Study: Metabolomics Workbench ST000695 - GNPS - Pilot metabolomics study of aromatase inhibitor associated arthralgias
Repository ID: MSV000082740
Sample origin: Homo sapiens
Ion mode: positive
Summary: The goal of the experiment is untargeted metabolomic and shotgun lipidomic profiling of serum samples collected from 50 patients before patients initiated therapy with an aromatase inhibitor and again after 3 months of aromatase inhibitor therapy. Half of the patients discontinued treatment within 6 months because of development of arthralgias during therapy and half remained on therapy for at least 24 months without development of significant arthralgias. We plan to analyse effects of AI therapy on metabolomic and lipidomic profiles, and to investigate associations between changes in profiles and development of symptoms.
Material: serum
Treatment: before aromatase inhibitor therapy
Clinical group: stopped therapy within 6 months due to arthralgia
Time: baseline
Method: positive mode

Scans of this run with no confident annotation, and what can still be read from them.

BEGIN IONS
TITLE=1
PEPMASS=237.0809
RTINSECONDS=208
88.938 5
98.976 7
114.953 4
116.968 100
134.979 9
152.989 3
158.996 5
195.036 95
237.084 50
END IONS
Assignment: Likely calcium adduct ion: CaC8H21O3S+.

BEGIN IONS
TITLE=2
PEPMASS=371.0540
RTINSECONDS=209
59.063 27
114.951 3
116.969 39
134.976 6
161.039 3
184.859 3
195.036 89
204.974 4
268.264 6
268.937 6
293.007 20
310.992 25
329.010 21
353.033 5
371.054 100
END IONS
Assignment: Reads as metal adduct ion. This scan alone may not settle the call.

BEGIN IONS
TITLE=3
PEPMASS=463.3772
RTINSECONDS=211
139.076 3 C8H11O2+
151.076 3 C9H11O2+
165.059 2
177.092 19 C11H13O2+
197.089 8
385.340 9
399.367 17
403.352 19
417.370 7 C28H49O2+ (loss of CH2O2)
427.361 14
445.371 45 C29H49O3+ (loss of H2O)
445.401 2
463.376 100 precursor
END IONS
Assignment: Ion formula probably C29H51O4+. This scan alone may not settle the call.
Possible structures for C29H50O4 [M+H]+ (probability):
- Alpha-Tocospiro A, CC(=O)C1(O)C(C)=C(C)C(=O)C12CCC(C)(CCCC(C)CCCC(C)CCCC(C)C)O2 (0.18)
- CC(=O)C12OC(C)(CCCC(C)CCCC(C)CCCC(C)C)CCC1(O)C(=O)C(C)=C2C (0.09)
- CC1=C2CCC(C)(CCCC(C)CCCC(C)CCCC(C)C)OC23OC3(C)C(C)(O)C1=O (0.06)
- CC1=C(C)C(=O)C2(CCC(C)(CCCC(C)CCCC(C)CCCC(C)C)O2)C(C)(O)C1=O (0.05)
- CC1=C(CCC(C)(O)CCCC(C)CCCC(C)CCCC(C)C)C(=O)C2(C)OC2(C)C1=O (0.03)
- not listed (0.59)

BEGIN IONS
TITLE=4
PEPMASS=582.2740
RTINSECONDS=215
215.141 3
223.051 9
279.113 10
453.119 4 C21H27O7P2+
509.186 34 C25H35O7P2+ (loss of C4H11N)
565.248 100 C29H43O7P2+ (loss of NH3)
582.275 19 precursor
END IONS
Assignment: Ion formula probably C29H46NO7P2+.

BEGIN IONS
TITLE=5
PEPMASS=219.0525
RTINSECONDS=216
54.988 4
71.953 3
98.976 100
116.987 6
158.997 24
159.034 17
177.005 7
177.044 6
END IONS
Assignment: Reads as metal adduct ion.

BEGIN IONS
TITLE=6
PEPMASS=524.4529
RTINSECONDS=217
89.060 5
104.108 2
133.085 6
177.111 4
184.073 13
283.174 6 C12H27O7+
313.310 6
355.233 2
471.421 4
506.363 5
507.424 70 C28H59O7+ (loss of NH3)
524.453 100 precursor
END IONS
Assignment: [M+NH4]+ of C28H58O7; a weak lead is CCCCCCCCCCCCCCCCOCCOCCOCCOCCOCCOCCO or something close to it.
Possible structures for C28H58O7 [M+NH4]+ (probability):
- CCCCCCCCCCCCCCCCOCCOCCOCCOCCOCCOCCO (0.60)
- not listed (0.40)

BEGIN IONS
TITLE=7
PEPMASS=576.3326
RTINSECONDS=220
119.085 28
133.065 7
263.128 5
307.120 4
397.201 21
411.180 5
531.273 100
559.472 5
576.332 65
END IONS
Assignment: Formula candidates: C35H46NO6+ (score 0.14, explains 72%). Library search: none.

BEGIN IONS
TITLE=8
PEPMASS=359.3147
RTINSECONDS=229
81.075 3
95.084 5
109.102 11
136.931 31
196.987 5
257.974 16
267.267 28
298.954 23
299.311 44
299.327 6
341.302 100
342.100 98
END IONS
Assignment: Ion formula probably C21H43O4+. This scan alone may not settle the call.

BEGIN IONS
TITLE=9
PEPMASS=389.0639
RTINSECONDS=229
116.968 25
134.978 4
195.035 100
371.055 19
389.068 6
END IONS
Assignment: The ion at 195.035 would be the monomer if this is a proton-bound dimer. Mass differences fit H2O to 371.055. No formula scored well. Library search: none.

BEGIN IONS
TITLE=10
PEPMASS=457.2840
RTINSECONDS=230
59.062 4
289.090 9
289.106 9
323.224 40
337.240 14
345.142 6
345.158 38
397.052 14
397.267 47
401.226 100 C24H34O3P+ (loss of C4H8)
401.260 4
401.333 4
457.285 98 precursor
END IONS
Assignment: Ion formula probably C28H42O3P+. This scan alone may not settle the call.
Possible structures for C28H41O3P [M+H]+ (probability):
- CC(C)(C)c1cc(C(C)(C)C)c2op(O)oc3c(C(C)(C)C)cc(C(C)(C)C)cc3c2c1 (0.17)
- not listed (0.83)

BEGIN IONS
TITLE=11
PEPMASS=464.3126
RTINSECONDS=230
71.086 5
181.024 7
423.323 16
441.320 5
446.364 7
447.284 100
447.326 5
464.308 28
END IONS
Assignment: By mass alone: 71.086 C5H11+. Formula candidates: C25H42N3O5+ (score 0.37, explains 57%). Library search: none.

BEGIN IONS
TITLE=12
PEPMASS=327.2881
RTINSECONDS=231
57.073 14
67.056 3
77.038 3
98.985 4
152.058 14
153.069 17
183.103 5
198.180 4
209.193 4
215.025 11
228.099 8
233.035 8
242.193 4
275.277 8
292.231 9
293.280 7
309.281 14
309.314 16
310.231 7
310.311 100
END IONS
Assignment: Ion formula probably C20H39O3+. This spectrum alone may not be enough to confirm it.

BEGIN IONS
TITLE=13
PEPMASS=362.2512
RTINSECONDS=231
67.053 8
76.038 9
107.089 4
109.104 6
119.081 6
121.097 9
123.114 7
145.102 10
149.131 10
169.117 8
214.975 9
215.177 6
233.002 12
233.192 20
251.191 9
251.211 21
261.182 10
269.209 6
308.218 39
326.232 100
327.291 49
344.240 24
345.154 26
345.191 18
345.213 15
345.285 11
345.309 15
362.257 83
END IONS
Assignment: Ion formula C18H36NO6+; adduct and structure open. This scan alone may not settle the call.

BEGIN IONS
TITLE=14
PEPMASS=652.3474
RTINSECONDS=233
467.138 8 C22H29O7P2+
523.208 10
579.264 14 C30H45O7P2+ (loss of C4H11N)
635.325 100 C34H53O7P2+ (loss of NH3)
END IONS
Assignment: Ion formula probably C34H56NO7P2+.

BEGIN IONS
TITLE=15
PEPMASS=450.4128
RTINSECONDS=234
57.072 3
59.063 12
89.060 12
133.085 8
151.097 17 C6H15O4+
154.088 4
155.069 10
173.081 8
195.039 6
195.124 5 C8H19O5+
217.109 4
329.302 8
341.055 4
347.316 100 C20H43O4+
415.232 4
415.360 8
433.139 4
433.207 57
433.388 40 C25H53O5+ (loss of NH3)
END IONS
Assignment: C25H56NO5+; most likely C25H52O5 as [M+NH4]+. No structure assigned.

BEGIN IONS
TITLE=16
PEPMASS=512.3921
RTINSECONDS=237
113.059 7 C6H9O2+
123.116 4 C9H15+
125.062 4
153.057 4
177.092 11 C11H13O2+
317.319 6 C23H41+
319.292 5
323.326 12
327.204 7 C17H29NO5+•
333.315 7 C23H41O+
335.333 8 C23H43O+
361.342 6
363.312 4 C20H43O5+
363.330 7
379.358 35 C25H47O2+
403.353 6
407.346 8
417.328 7
421.365 60 C27H49O3+ (loss of C2H5NO3)
431.350 9 C28H47O3+ (loss of CH7NO3)
433.360 7
449.367 21
467.366 31
477.357 33 C29H49O5+ (loss of H2O + NH3)
477.389 4
495.351 5
495.369 37 C29H51O6+ (loss of NH3)
512.397 100 precursor
END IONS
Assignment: C29H54NO6+; most likely C29H50O6 as [M+NH4]+. No structure assigned.

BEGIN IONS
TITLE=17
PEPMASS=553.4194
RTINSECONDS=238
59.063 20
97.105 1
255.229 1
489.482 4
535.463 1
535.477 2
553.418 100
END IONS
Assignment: Ion formula probably C31H57N2O6+. This ion alone may not settle the call.

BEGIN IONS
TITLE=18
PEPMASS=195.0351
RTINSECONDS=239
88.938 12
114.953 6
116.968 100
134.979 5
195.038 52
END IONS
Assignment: Reads as inorganic or metal-containing ion.

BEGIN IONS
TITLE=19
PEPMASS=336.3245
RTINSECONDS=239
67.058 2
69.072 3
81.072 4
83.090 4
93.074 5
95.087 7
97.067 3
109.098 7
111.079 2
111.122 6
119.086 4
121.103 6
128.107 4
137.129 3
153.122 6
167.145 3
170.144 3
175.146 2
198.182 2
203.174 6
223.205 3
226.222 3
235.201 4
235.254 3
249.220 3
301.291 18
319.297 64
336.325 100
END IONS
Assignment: Ion formula C22H42NO+; adduct and structure open. This scan alone may not settle the call.
